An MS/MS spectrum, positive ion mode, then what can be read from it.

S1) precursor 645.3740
strong (>30%): 369.3543 [C27H45+]
medium (5-30%): 628.4643 524.9889 368.3836 253.0842 [C9H18O6P+] 195.0365 161.1318 123.1207
weak (<5%): 627.6278 610.3701 315.2744 215.1698 173.1178 [C9H17O3+]
Call: Best ion formula, uncertain: C33H58O10P+. (p = 0.72). Eluted at 546 s.
Candidates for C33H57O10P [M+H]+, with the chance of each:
- CC(C)CCCC(C)C1CCC2C3CC=C4CC(OP(=O)(O)OCC(O)C(O)C(O)C(O)C(=O)O)CCC4(C)C3CCC12C 0.16
- CC(CCCC(C)(C)O)C1CCC2C3CC=C4CC(OP(=O)(O)OC5OC(CO)C(O)C(O)C5O)CCC4(C)C3CCC12C 0.04
- not listed 0.80

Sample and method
Source: Homo sapiens
Study design: Plasma from patients with treatment-resistant depression undergoing electroconvulsive therapy was profiled by untargeted LC-MS. Samples were taken before the first ECT treatment and about 3 weeks later, before the tenth treatment, to look for biomarkers of treatment response.
Time: about 3 weeks, before tenth ECT
Clinical group: treatment-resistant depression
Treatment: electroconvulsive therapy
Material: blood plasma
Method: QTOF positive mode
Title: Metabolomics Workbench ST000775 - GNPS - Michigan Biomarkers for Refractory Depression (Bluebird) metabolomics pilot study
